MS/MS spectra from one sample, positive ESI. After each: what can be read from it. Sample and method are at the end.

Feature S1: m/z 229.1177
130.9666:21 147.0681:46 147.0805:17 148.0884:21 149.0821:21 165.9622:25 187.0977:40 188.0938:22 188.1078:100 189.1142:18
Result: Unknown. Elutes at 6.0 min.

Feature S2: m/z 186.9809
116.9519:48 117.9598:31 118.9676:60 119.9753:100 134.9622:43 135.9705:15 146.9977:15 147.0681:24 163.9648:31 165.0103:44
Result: Reads as inorganic or metal-containing ion. This scan alone may not settle the call. Elutes at 6.0 min.

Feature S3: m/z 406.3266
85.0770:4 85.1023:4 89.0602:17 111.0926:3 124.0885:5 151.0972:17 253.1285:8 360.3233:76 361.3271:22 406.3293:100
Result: Neutral losses: CH2O2 to 360.3233. Formula candidates: C20H44N3O5+ (score 0.57, explains 65%). If right, neutral C20H43N3O5, [M+H]+. Under C20H44N3O5+: peaks explained: 360.3233 C19H42N3O3+, 151.0972 C6H15O4+, 111.0926 C6H11N2+, 85.1023 C6H13+, 85.0770 C4H9N2+. Elutes at 6.0 min.

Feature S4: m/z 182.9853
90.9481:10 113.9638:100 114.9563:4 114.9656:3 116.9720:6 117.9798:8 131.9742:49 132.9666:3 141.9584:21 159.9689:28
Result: Reads as inorganic or metal-containing ion. Elutes at 6.0 min.

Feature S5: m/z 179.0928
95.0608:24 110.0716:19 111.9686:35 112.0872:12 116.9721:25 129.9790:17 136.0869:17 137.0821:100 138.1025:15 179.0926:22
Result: C8H11N4O+; most likely C8H10N4O as [M+H]+. No structure assigned. Elutes at 6.0 min.
Fragment ions: 179.0926 precursor; 137.0821 C6H9N4+ loss of C2H2O; 136.0869 C7H10N3+ loss of HNCO; 112.0872 C5H10N3+ loss of C3HNO; 110.0716 C5H8N3+ loss of C3H3NO; 95.0608 C5H7N2+ loss of C3H4N2O

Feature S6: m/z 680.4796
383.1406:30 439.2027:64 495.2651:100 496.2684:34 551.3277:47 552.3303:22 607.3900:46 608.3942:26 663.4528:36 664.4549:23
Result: Likely Tris(2,4-di-tert-butylphenyl)phosphate, CC(C)(C)c1ccc(OP(=O)(Oc2ccc(C(C)(C)C)cc2C(C)(C)C)Oc2ccc(C(C)(C)C)cc2C(C)(C)C)c(C(C)(C)C)c1 (C42H63O4P, [M+NH4]+). Likely class: Organic phosphoric acids and derivatives. Elutes at 6.0 min.
Possible structures for C42H63O4P [M+NH4]+ (probability): Tris(2,4-di-tert-butylphenyl)phosphate, CC(C)(C)c1ccc(OP(=O)(Oc2ccc(C(C)(C)C)cc2C(C)(C)C)Oc2ccc(C(C)(C)C)cc2C(C)(C)C)c(C(C)(C)C)c1 (0.86); not listed (0.14)
Fragment ions: 663.4528 C42H64O4P+ loss of NH3; 607.3900 C38H56O4P+ loss of C4H11N; 551.3277 C34H48O4P+; 495.2651 C30H40O4P+; 439.2027 C26H32O4P+; 383.1406 C22H24O4P+

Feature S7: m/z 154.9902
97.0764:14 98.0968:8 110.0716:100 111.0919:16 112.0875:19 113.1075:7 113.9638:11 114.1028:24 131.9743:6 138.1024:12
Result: No confident match or formula. Elutes at 6.1 min.

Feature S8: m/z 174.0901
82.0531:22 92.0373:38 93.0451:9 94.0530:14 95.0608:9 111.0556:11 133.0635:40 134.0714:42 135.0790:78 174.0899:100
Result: Small ions: 134.0714 C7H8N3+. Elutes at 6.1 min.

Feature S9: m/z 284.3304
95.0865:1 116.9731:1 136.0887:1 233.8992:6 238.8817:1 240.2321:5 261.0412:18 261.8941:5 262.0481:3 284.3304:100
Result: Best ion formula, uncertain: C19H42N+. This scan alone may not settle the call. Elutes at 6.1 min.

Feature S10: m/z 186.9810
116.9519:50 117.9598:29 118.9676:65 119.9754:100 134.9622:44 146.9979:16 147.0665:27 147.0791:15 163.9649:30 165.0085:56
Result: Reads as inorganic or metal-containing ion. This scan alone may not settle the call. Elutes at 6.1 min.

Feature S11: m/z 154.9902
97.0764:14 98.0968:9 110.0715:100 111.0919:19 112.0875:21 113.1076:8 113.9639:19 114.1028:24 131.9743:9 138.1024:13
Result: Unknown. Elutes at 6.2 min.

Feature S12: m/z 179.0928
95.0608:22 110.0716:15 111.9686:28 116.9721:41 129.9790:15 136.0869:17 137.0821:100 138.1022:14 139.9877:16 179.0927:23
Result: C8H11N4O+; most likely C8H10N4O as [M+H]+. No structure assigned. Elutes at 6.2 min.
Fragment ions: 179.0927 precursor; 137.0821 C6H9N4+ loss of C2H2O; 136.0869 C7H10N3+ loss of HNCO; 110.0716 C5H8N3+ loss of C3H3NO; 95.0608 C5H7N2+ loss of C3H4N2O

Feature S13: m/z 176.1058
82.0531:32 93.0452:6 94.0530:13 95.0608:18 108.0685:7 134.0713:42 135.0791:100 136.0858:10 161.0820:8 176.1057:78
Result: Small ions: 134.0713 C7H8N3+. Elutes at 6.2 min.

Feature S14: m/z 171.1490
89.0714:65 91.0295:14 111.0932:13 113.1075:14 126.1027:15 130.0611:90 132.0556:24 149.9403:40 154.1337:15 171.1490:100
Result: Best ion formula, uncertain: C9H19N2O+. This spectrum alone may not be enough to confirm it. Elutes at 6.2 min.

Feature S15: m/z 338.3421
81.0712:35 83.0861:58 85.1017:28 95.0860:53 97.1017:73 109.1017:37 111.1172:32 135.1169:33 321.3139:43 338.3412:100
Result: C22H44NO+; most likely C22H43NO as [M+H]+. No structure assigned. Elutes at 6.2 min.
Fragment ions: 338.3412 precursor; 135.1169 C10H15+; 111.1172 C8H15+; 109.1017 C8H13+; 97.1017 C7H13+; 95.0860 C7H11+; 85.1017 C6H13+; 83.0861 C6H11+

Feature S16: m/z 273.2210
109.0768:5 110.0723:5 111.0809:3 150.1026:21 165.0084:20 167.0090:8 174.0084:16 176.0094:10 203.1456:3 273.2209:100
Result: The ion is C19H29O+. This scan alone may not settle the call. Elutes at 6.2 min.

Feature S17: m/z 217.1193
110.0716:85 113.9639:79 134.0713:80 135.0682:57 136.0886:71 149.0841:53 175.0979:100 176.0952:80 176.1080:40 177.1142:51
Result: Small ions: 134.0713 C7H8N3+, 110.0716 C5H8N3+. Possible markers: 110.0716 (histidine immonium). Elutes at 6.2 min.

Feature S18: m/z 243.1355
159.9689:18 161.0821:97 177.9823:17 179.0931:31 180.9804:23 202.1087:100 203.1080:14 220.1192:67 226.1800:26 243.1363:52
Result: The ion is C12H15N6+. Another ion of the same compound would help confirm this. Much of the strong signal is not assigned to this ion. Elutes at 6.2 min.

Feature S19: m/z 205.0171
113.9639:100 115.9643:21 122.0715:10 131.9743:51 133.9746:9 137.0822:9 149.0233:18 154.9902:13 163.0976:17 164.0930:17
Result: Likely iron adduct ion: FeC7H9N4+. Elutes at 6.2 min.

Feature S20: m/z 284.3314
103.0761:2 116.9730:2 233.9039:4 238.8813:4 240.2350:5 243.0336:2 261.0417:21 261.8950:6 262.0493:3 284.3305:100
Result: The ion is C19H42N+. This scan alone may not settle the call. Elutes at 6.2 min.

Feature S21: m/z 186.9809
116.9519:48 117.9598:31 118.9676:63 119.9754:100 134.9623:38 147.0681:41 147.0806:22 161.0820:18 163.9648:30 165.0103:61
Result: Reads as inorganic or metal-containing ion. This scan alone may not settle the call. Elutes at 6.2 min.

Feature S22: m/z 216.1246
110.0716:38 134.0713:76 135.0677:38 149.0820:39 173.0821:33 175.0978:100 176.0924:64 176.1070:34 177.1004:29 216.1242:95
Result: Best ion formula, uncertain: C11H14N5+. This spectrum alone may not be enough to confirm it. Elutes at 6.2 min.
Fragment ions: 216.1242 precursor; 177.1004 C8H11N5+•; 176.1070 C9H12N4+•; 175.0978 C9H11N4+ loss of C2H3N; 173.0821 C9H9N4+ loss of C2H5N; 149.0820 C7H9N4+ loss of C4H5N; 135.0677 C6H7N4+ loss of C5H7N; 134.0713 C7H8N3+ loss of C4H6N2; 110.0716 C5H8N3+

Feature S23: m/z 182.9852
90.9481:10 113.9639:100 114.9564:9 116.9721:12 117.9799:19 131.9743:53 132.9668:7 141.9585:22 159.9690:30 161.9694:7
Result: Reads as inorganic or metal-containing ion. Elutes at 6.2 min.

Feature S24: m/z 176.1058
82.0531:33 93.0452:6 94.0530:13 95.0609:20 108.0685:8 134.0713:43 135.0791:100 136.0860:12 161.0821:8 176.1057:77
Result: Small ions: 134.0713 C7H8N3+. Elutes at 6.3 min.

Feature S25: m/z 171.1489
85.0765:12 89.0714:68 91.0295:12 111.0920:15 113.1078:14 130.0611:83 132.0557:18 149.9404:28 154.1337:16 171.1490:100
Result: Best ion formula, uncertain: C9H19N2O+. This spectrum alone may not be enough to confirm it. Elutes at 6.3 min.

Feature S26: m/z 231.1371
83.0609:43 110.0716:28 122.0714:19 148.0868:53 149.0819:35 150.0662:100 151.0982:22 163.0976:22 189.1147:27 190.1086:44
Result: Small ions: 151.0982 C7H11N4+, 148.0868 C8H10N3+, 122.0714 C6H8N3+, 110.0716 C5H8N3+, 83.0609 C4H7N2+. Possible markers: 110.0716 (histidine immonium). Elutes at 6.3 min.

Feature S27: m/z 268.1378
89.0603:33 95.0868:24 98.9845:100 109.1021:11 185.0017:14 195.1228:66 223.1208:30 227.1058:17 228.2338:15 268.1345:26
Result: Best ion formula, uncertain: C10H22NO7+. This spectrum alone may not be enough to confirm it. Much of the strong signal is not assigned to this ion. Elutes at 6.3 min.

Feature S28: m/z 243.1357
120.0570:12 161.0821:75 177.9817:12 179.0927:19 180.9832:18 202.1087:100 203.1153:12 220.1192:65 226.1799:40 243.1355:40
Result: The ion is C12H15N6+. Another ion of the same compound would help confirm this. Elutes at 6.3 min.

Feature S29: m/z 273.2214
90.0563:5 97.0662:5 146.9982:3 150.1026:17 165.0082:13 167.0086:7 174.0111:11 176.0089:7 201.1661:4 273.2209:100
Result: Best ion formula, uncertain: C19H29O+. This scan alone may not settle the call. Elutes at 6.3 min.

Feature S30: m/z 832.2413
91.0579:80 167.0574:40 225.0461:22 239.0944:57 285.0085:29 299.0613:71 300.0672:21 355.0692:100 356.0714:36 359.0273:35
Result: Reads as siloxane background ion. Elutes at 6.3 min.

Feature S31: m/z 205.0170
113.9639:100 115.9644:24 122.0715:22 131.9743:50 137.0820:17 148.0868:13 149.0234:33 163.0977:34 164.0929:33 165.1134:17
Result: Likely iron adduct ion: FeC7H9N4+. This scan alone may not settle the call. Elutes at 6.3 min.

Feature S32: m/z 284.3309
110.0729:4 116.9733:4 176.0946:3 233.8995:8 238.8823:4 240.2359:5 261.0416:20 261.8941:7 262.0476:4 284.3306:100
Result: The ion is C19H42N+. This scan alone may not settle the call. Elutes at 6.3 min.

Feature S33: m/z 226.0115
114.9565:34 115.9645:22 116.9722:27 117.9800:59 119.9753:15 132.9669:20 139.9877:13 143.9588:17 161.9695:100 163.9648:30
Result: Reads as inorganic or metal-containing ion. Elutes at 6.3 min.

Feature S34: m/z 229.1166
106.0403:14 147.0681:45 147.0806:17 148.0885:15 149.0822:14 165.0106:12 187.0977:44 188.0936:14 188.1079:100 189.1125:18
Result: Small ions: 106.0403 C5H4N3+. Elutes at 6.3 min.

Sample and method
Listed for the study as a whole: Homo sapiens, environmental samples
Acquired on: Orbitrap (Q-Exactive)
Preparation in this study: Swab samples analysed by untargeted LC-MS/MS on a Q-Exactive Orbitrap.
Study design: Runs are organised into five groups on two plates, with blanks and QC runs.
Material: swab
Accession: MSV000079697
